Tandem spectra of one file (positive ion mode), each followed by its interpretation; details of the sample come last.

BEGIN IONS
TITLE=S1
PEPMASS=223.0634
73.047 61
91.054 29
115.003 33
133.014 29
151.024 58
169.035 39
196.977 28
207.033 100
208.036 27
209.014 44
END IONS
The ion is C9H19S3+. This scan alone may not settle the call. Some main peaks are unassigned, so the spectrum may be mixed. RT = 502 s

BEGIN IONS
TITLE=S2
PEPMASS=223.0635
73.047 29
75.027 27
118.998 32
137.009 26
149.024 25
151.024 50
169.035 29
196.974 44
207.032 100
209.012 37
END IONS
The ion is C9H19S3+. This scan alone may not settle the call. Some main peaks are unassigned, so the spectrum may be mixed. RT = 503 s

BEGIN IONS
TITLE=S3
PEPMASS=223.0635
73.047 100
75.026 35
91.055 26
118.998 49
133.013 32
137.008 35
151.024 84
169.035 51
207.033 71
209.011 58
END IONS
Ion C9H19S3+, likely [M+H]+ of C9H18S3; structure open. Some main peaks are unassigned, so the spectrum may be mixed. RT = 504 s

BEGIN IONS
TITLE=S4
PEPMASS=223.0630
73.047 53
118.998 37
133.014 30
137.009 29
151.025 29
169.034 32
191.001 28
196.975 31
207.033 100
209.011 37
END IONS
The ion is C9H19S3+. This scan alone may not settle the call. Some main peaks are unassigned, so the spectrum may be mixed. RT = 504 s

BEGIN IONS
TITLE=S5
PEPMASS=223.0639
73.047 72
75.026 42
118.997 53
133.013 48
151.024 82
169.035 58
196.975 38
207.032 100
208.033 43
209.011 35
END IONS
Ion C9H19S3+, likely [M+H]+ of C9H18S3; structure open. Some main peaks are unassigned, so the spectrum may be mixed. RT = 506 s

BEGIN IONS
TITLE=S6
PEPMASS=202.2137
71.086 83 C5H11+
76.076 87 C3H10NO+
83.085 7 C6H11+
85.101 87 C6H13+
91.054 8
105.033 4
107.087 4
109.065 4
185.190 7 C12H25O+ (loss of NH3)
202.217 100 precursor
END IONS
Ion C12H28NO+, likely [M+H]+ of C12H27NO; structure open. (p = 0.87). RT = 506 s

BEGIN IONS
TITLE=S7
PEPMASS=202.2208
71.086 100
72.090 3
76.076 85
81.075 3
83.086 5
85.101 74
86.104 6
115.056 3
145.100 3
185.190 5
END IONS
No formula scored well. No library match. RT = 508 s

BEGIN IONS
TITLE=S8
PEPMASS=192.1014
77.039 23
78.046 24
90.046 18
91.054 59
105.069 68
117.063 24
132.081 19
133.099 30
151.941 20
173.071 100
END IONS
The ion is C11H14NO2+. Some main peaks are unassigned, so the spectrum may be mixed. RT = 510 s

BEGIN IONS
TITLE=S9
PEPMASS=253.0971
65.039 6 C5H5+
81.070 6
91.054 17 C7H7+
94.028 100 C5H4NO+
95.035 15
117.055 10
130.066 14
132.082 8
138.099 7
155.095 9
END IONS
Tentative composition C15H13N2O2+. (p = 0.84). RT = 511 s

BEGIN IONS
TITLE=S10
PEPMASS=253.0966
91.054 23 C7H7+
94.029 100 C5H4NO+
95.086 16
105.071 15
117.057 18 C8H7N+•
132.081 43 C9H10N+
133.101 11
155.092 15
167.076 10
253.096 61 precursor
END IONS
Ion C15H13N2O2+, likely [M+H]+ of C15H12N2O2; structure open. (p = 0.79). RT = 512 s

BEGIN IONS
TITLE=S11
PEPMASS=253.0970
89.040 7
91.054 22 C7H7+
94.029 100 C5H4NO+
103.054 7 C8H7+
115.056 8
117.058 25 C8H7N+•
130.065 13 C9H8N+
132.081 40 C9H10N+
167.074 12 C12H9N+•
253.096 39 precursor
END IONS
Ion C15H13N2O2+, likely [M+H]+ of C15H12N2O2; structure open. (p = 0.77). RT = 513 s

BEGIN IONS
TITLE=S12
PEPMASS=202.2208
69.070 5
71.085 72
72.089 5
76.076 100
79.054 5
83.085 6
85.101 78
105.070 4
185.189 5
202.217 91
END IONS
No formula scored well. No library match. RT = 514 s

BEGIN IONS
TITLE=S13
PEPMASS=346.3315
70.065 4 C4H8N+
88.076 9 C4H10NO+
102.091 2 C5H12NO+
105.071 2 C8H9+
113.061 2
159.091 2
226.086 2
284.294 17 C18H38NO+ (loss of C2H6O2)
285.298 3
346.331 100 precursor
END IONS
Ion C20H44NO3+, likely [M+H]+ of C20H43NO3; structure open. (p = 0.80). RT = 520 s.
Possible structures for C20H43NO3 [M+H]+ (probability): 2-[2-(2-hydroxyethoxy)ethyl-tetradecylamino]ethanol, CCCCCCCCCCCCCCN(CCO)CCOCCO 21%; not listed 79%

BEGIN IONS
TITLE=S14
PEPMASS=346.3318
70.065 7 C4H8N+
88.076 7 C4H10NO+
102.092 2
113.060 1 C6H9O2+
159.092 1
229.169 1
284.295 13 C18H38NO+ (loss of C2H6O2)
285.298 2
328.320 1 C20H42NO2+ (loss of H2O)
346.331 100 precursor
END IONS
Tentatively 2-[2-(2-hydroxyethoxy)ethyl-tetradecylamino]ethanol, CCCCCCCCCCCCCCN(CCO)CCOCCO or a related isomer (C20H43NO3, [M+H]+). (p = 0.52). RT = 521 s.
Possible structures for C20H43NO3 [M+H]+ (probability): 2-[2-(2-hydroxyethoxy)ethyl-tetradecylamino]ethanol, CCCCCCCCCCCCCCN(CCO)CCOCCO 52%; not listed 48%

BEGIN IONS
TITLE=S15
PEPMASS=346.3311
70.065 3 C4H8N+
88.076 4 C4H10NO+
102.092 3 C5H12NO+
284.295 15 C18H38NO+ (loss of C2H6O2)
285.298 2
328.321 1 C20H42NO2+ (loss of H2O)
346.331 100 precursor
END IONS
Tentatively 2-[2-(2-hydroxyethoxy)ethyl-tetradecylamino]ethanol, CCCCCCCCCCCCCCN(CCO)CCOCCO or a related isomer (C20H43NO3, [M+H]+). (p = 0.54). RT = 523 s.
Possible structures for C20H43NO3 [M+H]+ (probability): 2-[2-(2-hydroxyethoxy)ethyl-tetradecylamino]ethanol, CCCCCCCCCCCCCCN(CCO)CCOCCO 54%; not listed 46%

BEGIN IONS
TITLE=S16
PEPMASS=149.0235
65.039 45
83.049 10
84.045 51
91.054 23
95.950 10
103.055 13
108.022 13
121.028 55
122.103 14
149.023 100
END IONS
The ion is C8H5O3+. RT = 524 s

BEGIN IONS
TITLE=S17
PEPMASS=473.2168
143.034 15 C6H7O4+
183.117 20 C14H15+
197.134 16
209.134 14 C16H17+
237.127 18 C17H17O+
413.195 15 C24H29O6+ (loss of C2H4O2)
427.212 100 C25H31O6+ (loss of CH2O2)
428.214 23
455.207 29 C26H31O7+ (loss of H2O)
473.216 22 precursor
END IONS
Ion C26H33O8+, likely [M+H]+ of C26H32O8; structure open. (p = 0.83). RT = 530 s

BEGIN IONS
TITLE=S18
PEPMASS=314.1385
79.055 10 C6H7+
91.054 100 C7H7+
112.039 35 C5H6NO2+
113.064 9
125.059 9 C7H9O2+
136.039 27 C7H6NO2+
154.051 44
156.029 24 C6H6NO4+
180.065 31
196.099 13
END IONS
Ion C18H20NO4+, likely [M+H]+ of C18H19NO4; structure open. (p = 0.85). RT = 532 s

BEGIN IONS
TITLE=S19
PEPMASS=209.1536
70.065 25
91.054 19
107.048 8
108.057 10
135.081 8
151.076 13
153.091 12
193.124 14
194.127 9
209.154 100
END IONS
Precursor loses C4H8 to 153.091. Small ions: 151.076 C9H11O2+, 91.054 C7H7+. Often a marker: 91.054 (benzyl or tropylium); isomers are possible. No formula scored well. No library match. RT = 533 s

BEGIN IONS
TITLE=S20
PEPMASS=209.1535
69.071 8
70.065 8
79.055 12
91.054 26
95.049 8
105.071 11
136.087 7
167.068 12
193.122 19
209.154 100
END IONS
Small ions: 136.087 C7H10N3+, 95.049 C6H7O+, 91.054 C7H7+, 79.055 C6H7+. Often a marker: 91.054 (benzyl or tropylium); isomers are possible. No formula scored well. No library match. RT = 534 s

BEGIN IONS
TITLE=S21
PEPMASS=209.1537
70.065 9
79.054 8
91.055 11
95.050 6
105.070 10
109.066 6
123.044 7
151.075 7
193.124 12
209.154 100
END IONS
Small ions: 109.066 C7H9O+, 105.070 C8H9+, 91.055 C7H7+, 79.054 C6H7+. Often a marker: 91.055 (benzyl or tropylium); isomers are possible. No formula scored well. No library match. RT = 535 s

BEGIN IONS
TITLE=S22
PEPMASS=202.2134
71.085 85 C5H11+
76.076 97 C3H10NO+
79.055 5
81.069 4 C6H9+
85.101 87 C6H13+
109.065 5
119.085 4
127.147 6 C9H19+ (loss of C3H9NO)
185.191 5 C12H25O+ (loss of NH3)
202.217 100 precursor
END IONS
Ion C12H28NO+, likely [M+H]+ of C12H27NO; structure open. (p = 0.87). RT = 535 s

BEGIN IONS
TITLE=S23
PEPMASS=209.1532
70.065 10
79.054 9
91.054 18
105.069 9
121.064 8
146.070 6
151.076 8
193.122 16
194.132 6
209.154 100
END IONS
Small ions: 91.054 C7H7+, 79.054 C6H7+. Often a marker: 91.054 (benzyl or tropylium); isomers are possible. No formula scored well. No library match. RT = 536 s

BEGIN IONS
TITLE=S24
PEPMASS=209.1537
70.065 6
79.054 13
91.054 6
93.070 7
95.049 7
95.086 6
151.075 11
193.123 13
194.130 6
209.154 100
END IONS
Small ions: 95.086 C7H11+, 93.070 C7H9+, 91.054 C7H7+, 79.054 C6H7+. Often a marker: 91.054 (benzyl or tropylium); isomers are possible. No formula scored well. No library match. RT = 537 s

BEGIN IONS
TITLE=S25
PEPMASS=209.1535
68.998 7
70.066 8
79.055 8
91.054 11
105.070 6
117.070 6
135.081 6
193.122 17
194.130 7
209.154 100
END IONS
Small ions: 135.081 C9H11O+, 105.070 C8H9+, 91.054 C7H7+, 79.055 C6H7+. Often a marker: 91.054 (benzyl or tropylium); isomers are possible. No formula scored well. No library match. RT = 538 s

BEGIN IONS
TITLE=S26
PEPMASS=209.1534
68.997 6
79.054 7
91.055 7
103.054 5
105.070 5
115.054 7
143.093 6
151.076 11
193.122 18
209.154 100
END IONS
Small ions: 105.070 C8H9+, 91.055 C7H7+, 79.054 C6H7+. Often a marker: 91.055 (benzyl or tropylium); isomers are possible. No formula scored well. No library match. RT = 538 s

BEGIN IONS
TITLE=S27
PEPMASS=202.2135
71.085 67 C5H11+
72.089 4
76.076 100 C3H10NO+
83.085 4
85.102 66 C6H13+
86.105 4
91.056 3
109.108 3
185.189 4
202.217 96 precursor
END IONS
Ion C12H28NO+, likely [M+H]+ of C12H27NO; structure open. (p = 0.87). RT = 539 s

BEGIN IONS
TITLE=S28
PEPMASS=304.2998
91.054 100 C7H7+
92.057 8
106.086 3
113.060 4
168.980 3
170.976 3
212.237 23 C14H30N+ (loss of C7H8)
213.243 4
302.306 30
304.300 62 precursor
END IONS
Likely Benzododecinium, CCCCCCCCCCCC[N+](C)(C)Cc1ccccc1 or a close isomer (C21H38N, [M]+). Class: Benzene and substituted derivatives. This scan alone may not settle the call. (p = 0.90). RT = 542 s.
Possible structures for C21H38N [M]+ (probability): Benzododecinium, CCCCCCCCCCCC[N+](C)(C)Cc1ccccc1 90%; not listed 10%

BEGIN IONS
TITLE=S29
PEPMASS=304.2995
65.038 4 C5H5+
88.075 2
91.054 100 C7H7+
92.058 6
106.088 2
113.060 3
166.982 2
212.238 13 C14H30N+ (loss of C7H8)
302.305 18
304.301 53 precursor
END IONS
Benzododecinium, CCCCCCCCCCCC[N+](C)(C)Cc1ccccc1 or a close isomer (C21H38N, [M]+). Class: Benzene and substituted derivatives. This scan alone may not settle the call. (p = 0.90). RT = 543 s.
Possible structures for C21H38N [M]+ (probability): Benzododecinium, CCCCCCCCCCCC[N+](C)(C)Cc1ccccc1 90%; not listed 10%

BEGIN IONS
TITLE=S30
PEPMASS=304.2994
91.054 100 C7H7+
92.058 6
97.065 3
113.061 6
212.238 11 C14H30N+ (loss of C7H8)
302.305 25
304.300 54 precursor
END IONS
Benzododecinium, CCCCCCCCCCCC[N+](C)(C)Cc1ccccc1 or a close isomer (C21H38N, [M]+). Class: Benzene and substituted derivatives. This scan alone may not settle the call. (p = 0.90). RT = 544 s.
Possible structures for C21H38N [M]+ (probability): Benzododecinium, CCCCCCCCCCCC[N+](C)(C)Cc1ccccc1 90%; not listed 10%

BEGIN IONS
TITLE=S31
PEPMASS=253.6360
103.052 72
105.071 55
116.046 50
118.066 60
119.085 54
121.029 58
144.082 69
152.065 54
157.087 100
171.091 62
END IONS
No formula scored well. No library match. RT = 548 s

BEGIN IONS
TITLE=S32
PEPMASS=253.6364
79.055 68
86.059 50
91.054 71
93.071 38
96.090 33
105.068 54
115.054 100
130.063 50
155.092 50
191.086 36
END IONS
No formula scored well. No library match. RT = 550 s

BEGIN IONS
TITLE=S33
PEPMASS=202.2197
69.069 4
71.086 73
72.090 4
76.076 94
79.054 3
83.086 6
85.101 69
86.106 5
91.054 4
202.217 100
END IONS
No formula scored well. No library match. RT = 552 s

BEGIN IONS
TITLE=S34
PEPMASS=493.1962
302.081 9 C19H12NO3+
304.096 5 C19H14NO3+
320.092 6 C19H14NO4+
332.092 4
350.102 4 C20H16NO5+
392.113 16 C22H18NO6+
409.139 100 C22H21N2O6+ (loss of C5H8O)
410.130 36
411.126 4
493.196 10 precursor
END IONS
Tentative composition C27H29N2O7+. (p = 0.65). RT = 556 s

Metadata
Species: Talaromyces amestolkiae
Instrument: impact II
Preparation in this study: Fungal extracts analyzed on a Bruker Impact II QTOF mass spectrometer.
This injection: material: fungal extract
Dataset: Set of Amazonian fungal strains part 3
